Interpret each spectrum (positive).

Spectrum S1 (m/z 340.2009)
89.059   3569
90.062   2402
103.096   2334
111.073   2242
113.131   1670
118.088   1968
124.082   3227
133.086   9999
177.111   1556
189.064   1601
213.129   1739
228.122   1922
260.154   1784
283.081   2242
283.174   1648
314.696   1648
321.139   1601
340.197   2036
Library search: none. No confident formula. Fragments with one fitting formula: 113.131 C8H17+, 103.096 C3H11N4+, 89.059 C4H9O2+. Possible markers: 89.059 (polyethylene glycol unit). tR 3.1 min.

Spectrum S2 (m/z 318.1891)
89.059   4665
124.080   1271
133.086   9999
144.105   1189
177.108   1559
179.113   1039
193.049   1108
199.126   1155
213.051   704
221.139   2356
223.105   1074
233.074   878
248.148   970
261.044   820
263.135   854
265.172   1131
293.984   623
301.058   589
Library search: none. Tentative formulas, best first: C15H28NO6+, score 0.14. Fragments with one fitting formula: 89.059 C4H9O2+. Possible markers: 89.059 (polyethylene glycol unit). tR 3.0 min.

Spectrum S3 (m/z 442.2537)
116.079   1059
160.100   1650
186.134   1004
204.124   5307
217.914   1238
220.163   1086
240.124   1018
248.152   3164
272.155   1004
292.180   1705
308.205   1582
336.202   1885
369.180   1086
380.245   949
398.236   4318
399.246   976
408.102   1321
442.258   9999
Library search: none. No confident formula. Precursor loses HNCO to 399.246. tR 2.5 min.

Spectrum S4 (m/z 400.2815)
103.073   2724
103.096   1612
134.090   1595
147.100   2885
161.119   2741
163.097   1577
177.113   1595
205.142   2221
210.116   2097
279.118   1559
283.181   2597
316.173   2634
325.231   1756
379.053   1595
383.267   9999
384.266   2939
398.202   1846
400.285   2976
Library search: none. No confident formula. Fragments with one fitting formula: 103.096 C3H11N4+. tR 3.2 min.

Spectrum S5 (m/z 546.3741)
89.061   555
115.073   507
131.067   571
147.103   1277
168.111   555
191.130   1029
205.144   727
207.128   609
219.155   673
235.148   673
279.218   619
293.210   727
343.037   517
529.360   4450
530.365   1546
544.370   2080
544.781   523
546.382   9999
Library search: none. No confident formula. Fragments with one fitting formula: 89.061 C4H9O2+. tR 3.7 min.

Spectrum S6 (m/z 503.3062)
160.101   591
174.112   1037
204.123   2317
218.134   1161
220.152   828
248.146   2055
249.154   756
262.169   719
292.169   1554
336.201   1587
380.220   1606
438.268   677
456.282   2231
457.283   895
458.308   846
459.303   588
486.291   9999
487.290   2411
Ion formula probably C22H47O12+. This scan alone may not settle the call. Much of the strong signal is not assigned to this ion. tR 2.6 min.

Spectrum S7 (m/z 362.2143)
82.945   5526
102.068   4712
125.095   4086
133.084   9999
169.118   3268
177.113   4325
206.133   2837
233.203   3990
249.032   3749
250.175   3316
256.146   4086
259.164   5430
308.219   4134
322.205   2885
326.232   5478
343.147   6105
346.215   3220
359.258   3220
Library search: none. No confident formula. tR 3.2 min.

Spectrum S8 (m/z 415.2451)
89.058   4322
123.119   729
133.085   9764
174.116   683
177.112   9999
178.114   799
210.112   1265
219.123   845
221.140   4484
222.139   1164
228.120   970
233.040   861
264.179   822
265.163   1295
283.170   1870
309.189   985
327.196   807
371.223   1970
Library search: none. No confident formula. Fragments with one fitting formula: 89.058 C4H9O2+. Possible markers: 89.058 (polyethylene glycol unit). tR 2.6 min.

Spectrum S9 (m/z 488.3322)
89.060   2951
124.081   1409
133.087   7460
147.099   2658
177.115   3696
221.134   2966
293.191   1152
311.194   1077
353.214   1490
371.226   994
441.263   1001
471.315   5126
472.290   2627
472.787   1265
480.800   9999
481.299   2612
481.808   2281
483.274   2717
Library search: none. No confident formula. Fragments with one fitting formula: 89.060 C4H9O2+. Possible markers: 89.060 (polyethylene glycol unit). tR 3.4 min.

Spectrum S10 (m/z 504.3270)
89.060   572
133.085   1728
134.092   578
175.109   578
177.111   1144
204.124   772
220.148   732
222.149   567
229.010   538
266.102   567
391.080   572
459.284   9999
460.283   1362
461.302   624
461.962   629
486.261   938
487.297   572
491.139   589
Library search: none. Tentative formulas, best first: C24H46N3O8+, score 0.34. Fragments with one fitting formula: 89.060 C4H9O2+. tR 2.7 min.

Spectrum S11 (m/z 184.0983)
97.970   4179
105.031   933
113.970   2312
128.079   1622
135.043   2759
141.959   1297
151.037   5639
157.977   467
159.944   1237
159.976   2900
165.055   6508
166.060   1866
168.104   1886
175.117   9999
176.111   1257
Ion formula probably C9H14NO3+. This scan alone may not settle the call. Much of the strong signal is not assigned to this ion. tR 2.6 min.

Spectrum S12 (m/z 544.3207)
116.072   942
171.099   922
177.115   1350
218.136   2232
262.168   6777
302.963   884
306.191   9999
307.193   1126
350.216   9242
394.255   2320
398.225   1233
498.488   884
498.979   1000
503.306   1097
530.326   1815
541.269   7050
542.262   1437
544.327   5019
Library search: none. No confident formula. Fragments with one fitting formula: 116.072 C5H10NO2+. tR 2.8 min.

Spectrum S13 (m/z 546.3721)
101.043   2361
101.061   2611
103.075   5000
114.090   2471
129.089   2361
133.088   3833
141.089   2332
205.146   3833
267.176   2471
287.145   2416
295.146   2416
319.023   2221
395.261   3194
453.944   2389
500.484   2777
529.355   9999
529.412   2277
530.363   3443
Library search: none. No confident formula. Fragments with one fitting formula: 101.061 C5H9O2+. tR 3.7 min.

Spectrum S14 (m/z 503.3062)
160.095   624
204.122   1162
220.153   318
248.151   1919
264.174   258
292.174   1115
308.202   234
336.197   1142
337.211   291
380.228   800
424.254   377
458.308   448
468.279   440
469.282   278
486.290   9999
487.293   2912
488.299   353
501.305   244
Ion formula probably C22H47O12+. This scan alone may not settle the call. Much of the strong signal is not assigned to this ion. tR 2.6 min.

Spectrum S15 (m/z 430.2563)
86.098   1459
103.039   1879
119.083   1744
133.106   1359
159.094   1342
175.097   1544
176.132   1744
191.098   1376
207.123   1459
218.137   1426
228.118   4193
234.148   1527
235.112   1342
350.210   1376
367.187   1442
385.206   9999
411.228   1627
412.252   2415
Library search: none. No confident formula. Fragments with one fitting formula: 86.098 C5H12N+. tR 2.5 min.

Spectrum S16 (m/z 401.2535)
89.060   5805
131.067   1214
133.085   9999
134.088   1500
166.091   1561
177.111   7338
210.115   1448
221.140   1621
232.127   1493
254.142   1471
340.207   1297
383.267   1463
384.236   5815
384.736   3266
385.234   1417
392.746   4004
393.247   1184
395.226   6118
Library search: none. No confident formula. Fragments with one fitting formula: 89.060 C4H9O2+. Possible markers: 89.060 (polyethylene glycol unit). tR 3.2 min.

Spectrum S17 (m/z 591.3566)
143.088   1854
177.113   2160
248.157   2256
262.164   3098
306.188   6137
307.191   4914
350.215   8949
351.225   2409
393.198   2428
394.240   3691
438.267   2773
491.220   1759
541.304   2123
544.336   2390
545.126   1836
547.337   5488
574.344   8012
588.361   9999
Ion formula probably C26H55O14+. This scan alone may not settle the call. Much of the strong signal is not assigned to this ion. tR 2.8 min.

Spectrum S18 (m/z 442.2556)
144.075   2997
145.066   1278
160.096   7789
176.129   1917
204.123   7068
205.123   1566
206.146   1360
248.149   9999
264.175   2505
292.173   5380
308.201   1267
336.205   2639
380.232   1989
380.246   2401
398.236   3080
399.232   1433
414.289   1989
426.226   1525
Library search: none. No confident formula. Fragments with one fitting formula: 144.075 C5H10N3O2+. tR 2.5 min.

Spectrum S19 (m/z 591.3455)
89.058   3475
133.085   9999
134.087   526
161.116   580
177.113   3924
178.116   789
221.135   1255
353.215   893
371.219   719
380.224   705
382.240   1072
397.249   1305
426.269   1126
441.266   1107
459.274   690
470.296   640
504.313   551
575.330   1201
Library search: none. No confident formula. Fragments with one fitting formula: 89.058 C4H9O2+. Possible markers: 89.058 (polyethylene glycol unit). tR 3.0 min.

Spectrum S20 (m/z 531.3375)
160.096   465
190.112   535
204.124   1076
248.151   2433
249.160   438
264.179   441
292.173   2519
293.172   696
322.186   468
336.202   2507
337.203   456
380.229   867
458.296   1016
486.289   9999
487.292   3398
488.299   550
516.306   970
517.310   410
Ion formula probably C24H51O12+. This ion alone may not settle the call. Much of the strong signal is not assigned to this ion. tR 2.6 min.

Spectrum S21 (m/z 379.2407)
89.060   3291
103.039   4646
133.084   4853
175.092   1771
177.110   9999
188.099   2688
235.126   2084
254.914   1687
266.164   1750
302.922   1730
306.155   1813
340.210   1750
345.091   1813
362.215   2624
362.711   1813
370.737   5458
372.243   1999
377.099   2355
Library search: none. No confident formula. Precursor loses NH3 to 362.215. Fragments with one fitting formula: 103.039 C4H7O3+, 89.060 C4H9O2+. Possible markers: 89.060 (polyethylene glycol unit). tR 3.2 min.

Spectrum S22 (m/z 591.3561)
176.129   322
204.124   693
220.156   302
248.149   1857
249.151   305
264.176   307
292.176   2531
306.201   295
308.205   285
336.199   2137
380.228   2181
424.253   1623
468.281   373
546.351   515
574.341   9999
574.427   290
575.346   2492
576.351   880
Ion formula probably C26H55O14+. This scan alone may not settle the call. Much of the strong signal is not assigned to this ion. tR 2.8 min.

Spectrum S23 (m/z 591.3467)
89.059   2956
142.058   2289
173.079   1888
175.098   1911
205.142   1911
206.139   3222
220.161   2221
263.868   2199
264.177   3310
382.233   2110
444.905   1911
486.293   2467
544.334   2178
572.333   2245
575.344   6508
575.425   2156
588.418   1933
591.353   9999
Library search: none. No confident formula. Fragments with one fitting formula: 89.059 C4H9O2+. Possible markers: 89.059 (polyethylene glycol unit). tR 3.0 min.

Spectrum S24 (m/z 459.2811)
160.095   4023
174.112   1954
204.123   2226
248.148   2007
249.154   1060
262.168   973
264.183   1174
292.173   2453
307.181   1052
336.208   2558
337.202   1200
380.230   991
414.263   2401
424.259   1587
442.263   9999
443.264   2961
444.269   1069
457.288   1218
Ion formula probably C20H43O11+. This scan alone may not settle the call. Much of the strong signal is not assigned to this ion. tR 2.5 min.

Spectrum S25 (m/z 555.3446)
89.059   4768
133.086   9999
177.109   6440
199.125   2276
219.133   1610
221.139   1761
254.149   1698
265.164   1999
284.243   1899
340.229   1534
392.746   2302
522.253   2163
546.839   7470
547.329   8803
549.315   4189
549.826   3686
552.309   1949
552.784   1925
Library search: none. No confident formula. Fragments with one fitting formula: 89.059 C4H9O2+. Possible markers: 89.059 (polyethylene glycol unit). tR 3.5 min.

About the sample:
Organism: Homo sapiens
MS platform: maXis
Study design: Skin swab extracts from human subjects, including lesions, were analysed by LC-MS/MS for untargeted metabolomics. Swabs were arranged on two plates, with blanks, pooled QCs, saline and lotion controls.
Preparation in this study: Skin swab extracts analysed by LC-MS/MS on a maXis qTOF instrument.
Sample: material: skin swab extract
Data set: skin swabs
Keywords: skin swabs, lesions
Repository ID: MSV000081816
